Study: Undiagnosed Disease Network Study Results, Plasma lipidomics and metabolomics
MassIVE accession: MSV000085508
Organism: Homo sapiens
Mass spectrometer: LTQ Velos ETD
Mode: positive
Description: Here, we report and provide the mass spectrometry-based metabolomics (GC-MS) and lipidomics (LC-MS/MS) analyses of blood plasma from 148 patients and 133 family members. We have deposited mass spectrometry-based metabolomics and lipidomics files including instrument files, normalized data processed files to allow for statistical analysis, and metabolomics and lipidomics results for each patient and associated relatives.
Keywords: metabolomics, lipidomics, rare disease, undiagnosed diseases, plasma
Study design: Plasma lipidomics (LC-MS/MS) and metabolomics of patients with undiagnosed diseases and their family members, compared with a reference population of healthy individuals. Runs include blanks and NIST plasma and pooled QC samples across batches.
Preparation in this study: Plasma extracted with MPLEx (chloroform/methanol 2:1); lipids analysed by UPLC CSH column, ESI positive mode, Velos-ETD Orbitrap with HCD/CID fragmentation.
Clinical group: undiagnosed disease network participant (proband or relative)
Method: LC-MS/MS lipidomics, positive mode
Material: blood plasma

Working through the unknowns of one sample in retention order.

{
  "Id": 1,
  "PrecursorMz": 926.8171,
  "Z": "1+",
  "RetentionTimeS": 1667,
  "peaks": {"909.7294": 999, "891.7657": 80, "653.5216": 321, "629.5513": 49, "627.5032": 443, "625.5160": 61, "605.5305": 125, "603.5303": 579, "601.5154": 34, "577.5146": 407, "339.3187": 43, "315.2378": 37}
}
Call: Ion formula probably C59H108NO6+. Much of the strong signal is not assigned to this ion.

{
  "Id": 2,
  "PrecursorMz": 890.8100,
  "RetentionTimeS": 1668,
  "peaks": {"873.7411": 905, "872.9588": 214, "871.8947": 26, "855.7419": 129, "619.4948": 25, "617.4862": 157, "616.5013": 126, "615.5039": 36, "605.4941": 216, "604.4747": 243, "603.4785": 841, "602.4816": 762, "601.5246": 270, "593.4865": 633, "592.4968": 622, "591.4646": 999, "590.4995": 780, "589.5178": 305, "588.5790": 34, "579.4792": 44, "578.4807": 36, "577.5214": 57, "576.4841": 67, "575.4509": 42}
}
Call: Ion formula probably C56H106NO6+. The selected precursor is its M+2 isotope peak.

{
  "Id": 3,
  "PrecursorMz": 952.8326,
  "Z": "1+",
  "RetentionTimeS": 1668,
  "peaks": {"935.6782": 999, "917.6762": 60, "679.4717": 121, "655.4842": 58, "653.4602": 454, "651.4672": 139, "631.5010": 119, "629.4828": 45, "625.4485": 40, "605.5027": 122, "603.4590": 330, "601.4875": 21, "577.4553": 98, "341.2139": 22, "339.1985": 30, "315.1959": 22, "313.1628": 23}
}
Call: Ion formula probably C61H110NO6+. Much of the strong signal is not assigned to this ion.

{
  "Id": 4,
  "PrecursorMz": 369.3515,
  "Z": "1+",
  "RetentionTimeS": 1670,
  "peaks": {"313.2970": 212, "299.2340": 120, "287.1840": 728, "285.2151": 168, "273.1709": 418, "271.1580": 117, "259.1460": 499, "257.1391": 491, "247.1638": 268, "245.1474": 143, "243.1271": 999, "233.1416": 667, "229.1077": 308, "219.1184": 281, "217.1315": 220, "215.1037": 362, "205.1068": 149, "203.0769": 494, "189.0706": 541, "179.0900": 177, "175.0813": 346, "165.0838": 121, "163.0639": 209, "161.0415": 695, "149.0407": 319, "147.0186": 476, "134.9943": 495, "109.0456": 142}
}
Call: Composition C27H45+; not identified further. This scan alone may not settle the call. Much of the strong signal is not assigned to this ion.

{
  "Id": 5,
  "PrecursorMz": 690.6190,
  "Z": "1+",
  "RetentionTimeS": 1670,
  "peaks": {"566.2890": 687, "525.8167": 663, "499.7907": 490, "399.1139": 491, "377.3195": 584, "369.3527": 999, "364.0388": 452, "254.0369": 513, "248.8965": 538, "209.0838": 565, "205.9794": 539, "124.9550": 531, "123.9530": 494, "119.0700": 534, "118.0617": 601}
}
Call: Ion formula probably C47H80NO2+.

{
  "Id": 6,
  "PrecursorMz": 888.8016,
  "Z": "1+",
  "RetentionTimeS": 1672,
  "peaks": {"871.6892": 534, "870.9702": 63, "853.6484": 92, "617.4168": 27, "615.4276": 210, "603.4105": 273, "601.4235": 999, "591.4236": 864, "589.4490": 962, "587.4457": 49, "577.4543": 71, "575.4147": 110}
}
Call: Composition C56H106NO6+; not identified further. This scan alone may not settle the call. Much of the strong signal is not assigned to this ion.

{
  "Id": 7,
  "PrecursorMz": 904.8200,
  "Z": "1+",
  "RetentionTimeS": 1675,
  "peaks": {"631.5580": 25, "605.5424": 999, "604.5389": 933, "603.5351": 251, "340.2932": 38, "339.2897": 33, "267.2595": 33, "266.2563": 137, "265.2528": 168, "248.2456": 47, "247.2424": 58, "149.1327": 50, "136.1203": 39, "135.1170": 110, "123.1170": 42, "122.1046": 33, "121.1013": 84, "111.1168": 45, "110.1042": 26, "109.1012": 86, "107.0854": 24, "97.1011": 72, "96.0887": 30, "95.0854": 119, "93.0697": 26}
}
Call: Ion formula probably C57H108NO6+. The selected precursor is its M+2 isotope peak.

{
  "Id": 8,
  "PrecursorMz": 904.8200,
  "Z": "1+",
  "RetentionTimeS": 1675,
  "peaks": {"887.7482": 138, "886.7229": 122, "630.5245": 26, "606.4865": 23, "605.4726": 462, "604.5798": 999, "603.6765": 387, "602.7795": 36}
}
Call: Ion formula probably C57H108NO6+. The selected precursor is its M+2 isotope peak.

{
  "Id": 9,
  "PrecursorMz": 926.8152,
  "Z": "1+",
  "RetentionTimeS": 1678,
  "peaks": {"909.6617": 435, "891.7599": 35, "627.4681": 220, "625.4685": 227, "605.5010": [999, "C37H67NO5+•"], "603.5811": 67, "579.4829": 25, "341.2524": 31, "339.2144": 26, "287.1687": 95, "269.2626": 38}
}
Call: Ion formula probably C59H108NO6+.

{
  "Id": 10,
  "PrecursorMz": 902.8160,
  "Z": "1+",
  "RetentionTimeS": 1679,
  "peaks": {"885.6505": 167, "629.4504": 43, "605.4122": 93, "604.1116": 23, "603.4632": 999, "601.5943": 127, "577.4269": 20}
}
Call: Composition C57H108NO6+; not identified further. This scan alone may not settle the call. Much of the strong signal is not assigned to this ion.

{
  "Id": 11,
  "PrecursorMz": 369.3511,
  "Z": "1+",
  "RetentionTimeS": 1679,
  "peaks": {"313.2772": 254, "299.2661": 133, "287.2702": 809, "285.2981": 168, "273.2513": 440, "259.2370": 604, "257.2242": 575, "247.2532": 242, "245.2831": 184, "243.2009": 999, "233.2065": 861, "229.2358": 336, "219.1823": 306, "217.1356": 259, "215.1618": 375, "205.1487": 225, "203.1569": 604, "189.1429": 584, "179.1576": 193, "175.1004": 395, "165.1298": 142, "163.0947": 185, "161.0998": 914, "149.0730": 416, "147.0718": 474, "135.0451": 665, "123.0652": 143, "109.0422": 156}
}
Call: Ion formula probably C27H45+. This scan alone may not settle the call. Much of the strong signal is not assigned to this ion.

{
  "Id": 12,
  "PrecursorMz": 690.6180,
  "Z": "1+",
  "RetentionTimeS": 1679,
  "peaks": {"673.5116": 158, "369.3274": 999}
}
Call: Ion formula probably C47H80NO2+. This scan alone may not settle the call. Much of the strong signal is not assigned to this ion.

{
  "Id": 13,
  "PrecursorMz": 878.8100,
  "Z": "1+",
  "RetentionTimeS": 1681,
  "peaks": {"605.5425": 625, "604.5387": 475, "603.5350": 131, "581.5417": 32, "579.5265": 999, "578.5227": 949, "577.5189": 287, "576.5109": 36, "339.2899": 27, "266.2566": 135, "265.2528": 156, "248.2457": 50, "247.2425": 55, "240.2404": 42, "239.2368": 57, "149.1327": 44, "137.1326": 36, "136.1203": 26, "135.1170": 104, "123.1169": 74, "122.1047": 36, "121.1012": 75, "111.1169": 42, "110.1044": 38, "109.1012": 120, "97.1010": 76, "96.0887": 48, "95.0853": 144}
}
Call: Ion formula probably C55H106NO6+. The selected precursor is its M+2 isotope peak.

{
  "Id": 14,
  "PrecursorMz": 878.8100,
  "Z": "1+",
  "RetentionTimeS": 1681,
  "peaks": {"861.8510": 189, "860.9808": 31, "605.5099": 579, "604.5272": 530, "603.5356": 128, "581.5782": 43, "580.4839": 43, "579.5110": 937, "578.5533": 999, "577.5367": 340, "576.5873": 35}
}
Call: Ion formula probably C55H106NO6+. The selected precursor is its M+2 isotope peak.

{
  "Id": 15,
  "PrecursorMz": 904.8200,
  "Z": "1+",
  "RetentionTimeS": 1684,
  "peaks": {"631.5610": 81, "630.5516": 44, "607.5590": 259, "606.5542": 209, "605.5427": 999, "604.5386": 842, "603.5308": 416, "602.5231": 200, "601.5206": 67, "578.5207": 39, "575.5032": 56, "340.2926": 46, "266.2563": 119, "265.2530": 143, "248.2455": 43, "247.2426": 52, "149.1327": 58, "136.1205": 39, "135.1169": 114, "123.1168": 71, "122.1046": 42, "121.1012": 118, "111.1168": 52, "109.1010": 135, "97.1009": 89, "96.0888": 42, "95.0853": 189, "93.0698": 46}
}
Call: Ion formula probably C57H108NO6+. The selected precursor is its M+2 isotope peak.

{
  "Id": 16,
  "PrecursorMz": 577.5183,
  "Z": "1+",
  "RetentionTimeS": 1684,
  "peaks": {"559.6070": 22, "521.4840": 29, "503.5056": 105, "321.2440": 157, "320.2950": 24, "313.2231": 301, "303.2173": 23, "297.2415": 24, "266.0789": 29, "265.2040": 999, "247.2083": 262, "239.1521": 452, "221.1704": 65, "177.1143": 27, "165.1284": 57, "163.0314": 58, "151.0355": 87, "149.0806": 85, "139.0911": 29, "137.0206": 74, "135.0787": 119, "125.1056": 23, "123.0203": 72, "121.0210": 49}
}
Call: Composition C37H69O4+; not identified further. This scan alone may not settle the call. Much of the strong signal is not assigned to this ion.

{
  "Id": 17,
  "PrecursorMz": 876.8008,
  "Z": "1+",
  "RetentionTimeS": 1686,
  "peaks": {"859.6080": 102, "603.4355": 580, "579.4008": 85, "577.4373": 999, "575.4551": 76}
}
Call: Ion formula probably C55H106NO6+. This scan alone may not settle the call. Much of the strong signal is not assigned to this ion.

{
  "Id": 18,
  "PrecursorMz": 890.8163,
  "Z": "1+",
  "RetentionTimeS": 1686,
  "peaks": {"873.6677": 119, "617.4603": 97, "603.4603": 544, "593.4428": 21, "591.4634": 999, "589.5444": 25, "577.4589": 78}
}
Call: Composition C56H108NO6+; not identified further. This scan alone may not settle the call. Much of the strong signal is not assigned to this ion.

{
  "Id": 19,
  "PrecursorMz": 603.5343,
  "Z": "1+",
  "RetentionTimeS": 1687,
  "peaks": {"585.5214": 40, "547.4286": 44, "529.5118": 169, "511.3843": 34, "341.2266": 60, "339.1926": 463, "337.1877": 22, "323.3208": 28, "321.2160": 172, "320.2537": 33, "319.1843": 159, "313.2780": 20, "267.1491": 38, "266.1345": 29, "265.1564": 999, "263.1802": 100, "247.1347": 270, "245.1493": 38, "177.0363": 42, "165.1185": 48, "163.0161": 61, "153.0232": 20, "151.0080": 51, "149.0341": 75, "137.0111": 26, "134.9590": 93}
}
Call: Ion formula probably C39H71O4+. This scan alone may not settle the call.
